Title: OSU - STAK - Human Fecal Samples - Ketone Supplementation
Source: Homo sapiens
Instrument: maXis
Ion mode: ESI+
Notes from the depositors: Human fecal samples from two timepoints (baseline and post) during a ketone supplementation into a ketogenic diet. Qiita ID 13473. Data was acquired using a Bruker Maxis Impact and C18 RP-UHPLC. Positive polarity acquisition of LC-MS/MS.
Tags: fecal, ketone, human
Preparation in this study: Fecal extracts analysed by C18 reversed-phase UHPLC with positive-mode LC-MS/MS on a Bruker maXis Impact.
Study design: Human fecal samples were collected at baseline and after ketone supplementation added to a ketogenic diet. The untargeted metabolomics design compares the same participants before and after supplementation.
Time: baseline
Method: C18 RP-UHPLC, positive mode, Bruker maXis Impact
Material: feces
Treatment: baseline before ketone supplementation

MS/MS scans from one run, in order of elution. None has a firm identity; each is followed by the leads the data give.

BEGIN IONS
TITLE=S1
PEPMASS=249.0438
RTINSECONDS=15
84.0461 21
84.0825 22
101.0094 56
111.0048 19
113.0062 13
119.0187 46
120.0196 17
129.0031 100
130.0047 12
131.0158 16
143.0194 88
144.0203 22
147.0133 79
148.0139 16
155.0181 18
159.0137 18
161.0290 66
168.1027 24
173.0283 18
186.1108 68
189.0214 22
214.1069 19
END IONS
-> Formula: undetermined. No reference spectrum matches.

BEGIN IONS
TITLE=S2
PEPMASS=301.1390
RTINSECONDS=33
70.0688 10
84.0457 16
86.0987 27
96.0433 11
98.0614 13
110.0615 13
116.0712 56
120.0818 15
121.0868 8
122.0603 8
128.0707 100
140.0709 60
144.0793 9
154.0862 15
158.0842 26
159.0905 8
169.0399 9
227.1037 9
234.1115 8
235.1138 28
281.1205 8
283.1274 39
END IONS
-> Ion C13H21N2O6+, likely [M+H]+ of C13H20N2O6; structure open.
Fragment ions: m/z 96.0433 C5H6NO+; m/z 116.0712 C5H10NO2+; m/z 122.0603 C7H8NO+; m/z 128.0707 C6H10NO2+; m/z 140.0709 C7H10NO2+; m/z 154.0862 C8H12NO2+; m/z 158.0842 C10H10N2+•; m/z 283.1274 C13H19N2O5+ (H2O lost)

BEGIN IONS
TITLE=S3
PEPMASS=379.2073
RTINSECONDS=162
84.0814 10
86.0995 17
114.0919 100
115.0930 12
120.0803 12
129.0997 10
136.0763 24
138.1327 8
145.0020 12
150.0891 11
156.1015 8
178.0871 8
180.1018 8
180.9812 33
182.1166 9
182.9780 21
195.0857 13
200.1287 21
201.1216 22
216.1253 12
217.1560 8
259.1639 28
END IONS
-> Low-mass fragments fit 136.0763 C8H10NO+, 120.0803 C8H10N+, 114.0919 C6H12NO+, 84.0814 C5H10N+. Formula: undetermined. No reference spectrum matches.

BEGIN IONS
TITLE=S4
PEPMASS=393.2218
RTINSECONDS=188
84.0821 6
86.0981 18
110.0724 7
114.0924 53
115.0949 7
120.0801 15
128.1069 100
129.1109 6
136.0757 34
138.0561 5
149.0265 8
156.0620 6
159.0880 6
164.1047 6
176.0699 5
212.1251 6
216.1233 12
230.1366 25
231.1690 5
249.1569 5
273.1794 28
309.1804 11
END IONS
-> Ion formula probably C17H33N2O8+.
Fragment ions: m/z 120.0801 C8H10N+; m/z 128.1069 C7H14NO+; m/z 136.0757 C8H10NO+; m/z 176.0699 C10H10NO2+; m/z 216.1233 C10H18NO4+; m/z 231.1690 C11H23N2O3+; m/z 273.1794 C13H25N2O4+; m/z 309.1804 C16H25N2O4+ (CH8O4 lost)

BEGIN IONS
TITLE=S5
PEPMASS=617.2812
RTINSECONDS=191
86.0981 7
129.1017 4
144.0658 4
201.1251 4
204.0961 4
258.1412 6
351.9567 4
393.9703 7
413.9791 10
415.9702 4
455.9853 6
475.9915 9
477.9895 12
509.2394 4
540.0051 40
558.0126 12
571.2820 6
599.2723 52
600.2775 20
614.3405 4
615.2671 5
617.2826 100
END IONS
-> Precursor loses H2O to 599.2723. Low-mass fragments fit 144.0658 C6H10NO3+. Formula: undetermined. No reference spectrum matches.

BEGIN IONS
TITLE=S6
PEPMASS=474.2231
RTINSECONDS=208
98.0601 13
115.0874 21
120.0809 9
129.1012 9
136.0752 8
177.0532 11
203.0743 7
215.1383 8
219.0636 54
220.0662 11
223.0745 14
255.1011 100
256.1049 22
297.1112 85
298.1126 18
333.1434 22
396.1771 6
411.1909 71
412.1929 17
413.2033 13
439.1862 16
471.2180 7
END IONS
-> Precursor loses H2O + NH3 to 439.1862. Low-mass fragments fit 120.0809 C8H10N+, 98.0601 C5H8NO+. Formula: undetermined. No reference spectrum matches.

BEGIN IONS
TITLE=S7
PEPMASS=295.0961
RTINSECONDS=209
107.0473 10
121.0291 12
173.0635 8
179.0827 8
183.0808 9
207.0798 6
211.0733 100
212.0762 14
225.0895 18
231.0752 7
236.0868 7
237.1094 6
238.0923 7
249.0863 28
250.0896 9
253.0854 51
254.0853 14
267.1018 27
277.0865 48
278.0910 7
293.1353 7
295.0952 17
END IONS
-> The ion is C18H15O4+. Another ion of the same compound would help confirm this.

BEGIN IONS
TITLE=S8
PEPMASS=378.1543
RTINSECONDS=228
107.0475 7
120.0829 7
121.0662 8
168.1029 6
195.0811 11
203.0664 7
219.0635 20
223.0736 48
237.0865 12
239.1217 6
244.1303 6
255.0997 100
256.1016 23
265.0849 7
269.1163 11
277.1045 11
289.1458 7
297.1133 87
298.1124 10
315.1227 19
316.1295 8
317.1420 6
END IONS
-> Ion C19H24NO7+, likely [M+NH4]+ of C19H20O7; structure open.

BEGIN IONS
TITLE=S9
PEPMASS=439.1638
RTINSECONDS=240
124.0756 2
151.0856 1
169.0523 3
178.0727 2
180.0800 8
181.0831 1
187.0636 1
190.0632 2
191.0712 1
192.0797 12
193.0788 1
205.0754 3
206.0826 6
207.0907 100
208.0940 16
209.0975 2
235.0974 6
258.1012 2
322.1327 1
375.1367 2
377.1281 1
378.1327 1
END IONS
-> Tentatively CC(O)CCc1nc(Cl)c(CO)n1Cc1ccc(-c2ccccc2-c2nn[nH]n2)cc1 or a related isomer (C22H23ClN6O2, [M+H]+).
Chance of each structure for C22H23ClN6O2 [M+H]+: 41% CC(O)CCc1nc(Cl)c(CO)n1Cc1ccc(-c2ccccc2-c2nn[nH]n2)cc1; 6% CCCC(O)c1nc(Cl)c(CO)n1Cc1ccc(-c2ccccc2-c2nn[nH]n2)cc1; 53% something else
Fragment ions: m/z 180.0800 C13H10N+; m/z 192.0797 C14H10N+; m/z 207.0907 C14H11N2+; m/z 235.0974 C14H11N4+

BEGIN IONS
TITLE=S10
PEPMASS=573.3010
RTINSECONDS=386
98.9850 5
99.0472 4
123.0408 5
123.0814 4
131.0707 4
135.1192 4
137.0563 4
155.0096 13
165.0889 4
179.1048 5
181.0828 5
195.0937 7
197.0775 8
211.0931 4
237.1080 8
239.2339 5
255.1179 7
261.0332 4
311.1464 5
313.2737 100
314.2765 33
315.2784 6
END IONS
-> Ranked ion formulas (unconfirmed): C31H40F3N4O3+ 0.10. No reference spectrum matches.

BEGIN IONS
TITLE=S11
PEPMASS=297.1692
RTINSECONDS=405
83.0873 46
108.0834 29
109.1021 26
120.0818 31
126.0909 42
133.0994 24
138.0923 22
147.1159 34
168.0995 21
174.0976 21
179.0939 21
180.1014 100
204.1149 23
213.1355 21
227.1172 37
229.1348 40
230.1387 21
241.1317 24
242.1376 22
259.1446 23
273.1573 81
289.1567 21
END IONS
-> Low-mass fragments fit 147.1159 C11H15+. Formula: undetermined. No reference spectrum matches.

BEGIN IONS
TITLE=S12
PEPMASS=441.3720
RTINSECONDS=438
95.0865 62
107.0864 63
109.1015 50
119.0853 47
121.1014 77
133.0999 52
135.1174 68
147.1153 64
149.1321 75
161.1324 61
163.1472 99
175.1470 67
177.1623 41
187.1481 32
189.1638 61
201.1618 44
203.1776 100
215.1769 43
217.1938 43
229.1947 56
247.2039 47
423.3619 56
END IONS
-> The ion is C30H49O2+. Likely class: Prenol lipids.
Fragment ions: m/z 107.0864 C8H11+; m/z 109.1015 C8H13+; m/z 119.0853 C9H11+; m/z 121.1014 C9H13+; m/z 135.1174 C10H15+; m/z 149.1321 C11H17+; m/z 161.1324 C12H17+; m/z 163.1472 C12H19+; m/z 175.1470 C13H19+; m/z 187.1481 C14H19+; m/z 189.1638 C14H21+; m/z 217.1938 C16H25+; m/z 229.1947 C17H25+; m/z 423.3619 C30H47O+ (H2O lost)
